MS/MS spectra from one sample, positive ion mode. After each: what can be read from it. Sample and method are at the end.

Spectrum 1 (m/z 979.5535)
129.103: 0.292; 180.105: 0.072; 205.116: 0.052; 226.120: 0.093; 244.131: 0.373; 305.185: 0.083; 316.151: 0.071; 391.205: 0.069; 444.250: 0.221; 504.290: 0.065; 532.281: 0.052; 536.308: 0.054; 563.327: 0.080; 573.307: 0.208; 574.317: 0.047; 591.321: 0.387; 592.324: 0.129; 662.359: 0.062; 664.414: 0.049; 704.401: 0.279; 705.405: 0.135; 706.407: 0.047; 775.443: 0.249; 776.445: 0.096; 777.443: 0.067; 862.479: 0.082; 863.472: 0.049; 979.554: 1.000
Small ions: 129.103 C6H13N2O+. tR 4.8 min.

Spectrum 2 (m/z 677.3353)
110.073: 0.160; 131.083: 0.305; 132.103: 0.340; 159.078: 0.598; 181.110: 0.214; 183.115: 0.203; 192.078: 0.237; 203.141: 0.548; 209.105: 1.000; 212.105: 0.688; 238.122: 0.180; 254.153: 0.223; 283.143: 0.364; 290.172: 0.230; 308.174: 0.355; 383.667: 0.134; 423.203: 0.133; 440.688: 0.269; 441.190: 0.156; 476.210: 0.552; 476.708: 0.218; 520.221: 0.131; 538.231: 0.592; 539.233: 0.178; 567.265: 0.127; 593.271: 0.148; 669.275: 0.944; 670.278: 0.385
Small ions: 132.103 C6H14NO2+. tR 4.6 min.

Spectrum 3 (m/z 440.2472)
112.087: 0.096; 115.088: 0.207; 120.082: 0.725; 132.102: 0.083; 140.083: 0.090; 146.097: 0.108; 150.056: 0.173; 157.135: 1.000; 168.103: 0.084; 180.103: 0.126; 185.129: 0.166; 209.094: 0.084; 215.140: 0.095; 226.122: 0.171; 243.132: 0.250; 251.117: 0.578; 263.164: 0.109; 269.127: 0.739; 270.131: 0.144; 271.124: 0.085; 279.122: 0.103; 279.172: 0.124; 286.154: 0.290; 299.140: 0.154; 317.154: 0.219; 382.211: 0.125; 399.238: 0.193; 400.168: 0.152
Small ions: 146.097 C10H12N+, 132.102 C6H14NO2+, 120.082 C8H10N+. Commonly read as 120.082 (phenylalanine immonium), though other structures fit. tR 4.6 min.

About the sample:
The study covers: Homo sapiens, Rattus norvegicus
Acquired on: maXis
Preparation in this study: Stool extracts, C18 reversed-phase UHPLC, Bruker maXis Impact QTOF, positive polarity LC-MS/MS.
Material: stool
Method: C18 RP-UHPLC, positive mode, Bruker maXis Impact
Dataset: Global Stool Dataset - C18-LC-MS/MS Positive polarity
